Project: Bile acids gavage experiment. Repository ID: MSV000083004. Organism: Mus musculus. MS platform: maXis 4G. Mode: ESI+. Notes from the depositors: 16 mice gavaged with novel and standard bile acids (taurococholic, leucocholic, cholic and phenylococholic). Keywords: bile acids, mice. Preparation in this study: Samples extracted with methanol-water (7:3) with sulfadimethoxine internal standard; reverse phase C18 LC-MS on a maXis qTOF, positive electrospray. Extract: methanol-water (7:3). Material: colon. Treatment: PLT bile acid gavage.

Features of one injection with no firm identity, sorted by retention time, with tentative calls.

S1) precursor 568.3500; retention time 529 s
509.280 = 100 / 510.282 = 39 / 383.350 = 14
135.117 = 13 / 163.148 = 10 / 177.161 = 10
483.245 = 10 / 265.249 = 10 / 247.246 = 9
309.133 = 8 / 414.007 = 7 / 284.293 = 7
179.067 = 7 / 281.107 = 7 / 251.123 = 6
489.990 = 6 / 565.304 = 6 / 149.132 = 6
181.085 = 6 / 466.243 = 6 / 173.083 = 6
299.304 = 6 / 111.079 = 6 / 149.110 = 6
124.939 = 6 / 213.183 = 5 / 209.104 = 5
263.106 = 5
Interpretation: Not annotated.

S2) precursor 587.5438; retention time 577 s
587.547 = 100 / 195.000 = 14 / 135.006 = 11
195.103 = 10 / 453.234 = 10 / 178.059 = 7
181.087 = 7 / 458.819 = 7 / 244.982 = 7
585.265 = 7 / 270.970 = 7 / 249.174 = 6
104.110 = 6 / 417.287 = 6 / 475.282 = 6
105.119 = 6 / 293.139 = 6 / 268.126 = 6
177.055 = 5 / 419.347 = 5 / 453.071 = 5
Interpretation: Ion formula probably C36H72N2NaO2+. Another ion of the same compound would help confirm this.

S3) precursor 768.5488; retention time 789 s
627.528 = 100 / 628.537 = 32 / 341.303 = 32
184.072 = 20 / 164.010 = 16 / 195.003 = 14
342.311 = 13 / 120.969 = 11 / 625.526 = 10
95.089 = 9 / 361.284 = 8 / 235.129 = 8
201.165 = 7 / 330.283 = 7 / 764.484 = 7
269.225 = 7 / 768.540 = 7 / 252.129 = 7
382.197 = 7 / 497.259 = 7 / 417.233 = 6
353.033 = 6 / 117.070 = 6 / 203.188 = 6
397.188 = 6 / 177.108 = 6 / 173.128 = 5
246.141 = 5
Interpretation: Ion formula probably C43H79NO8P+.
Assigned peaks: 164.010 C4H7NO4P+ | 120.969 C2H2O4P+ | 117.070 C9H9+

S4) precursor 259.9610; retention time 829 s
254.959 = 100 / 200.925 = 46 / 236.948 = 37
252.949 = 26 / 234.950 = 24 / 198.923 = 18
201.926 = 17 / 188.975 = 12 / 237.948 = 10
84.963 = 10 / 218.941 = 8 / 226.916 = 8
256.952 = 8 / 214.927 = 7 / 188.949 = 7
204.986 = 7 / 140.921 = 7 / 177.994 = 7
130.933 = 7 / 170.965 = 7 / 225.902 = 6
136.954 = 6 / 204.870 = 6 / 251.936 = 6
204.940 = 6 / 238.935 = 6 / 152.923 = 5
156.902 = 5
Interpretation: Reads as inorganic or metal-containing ion.
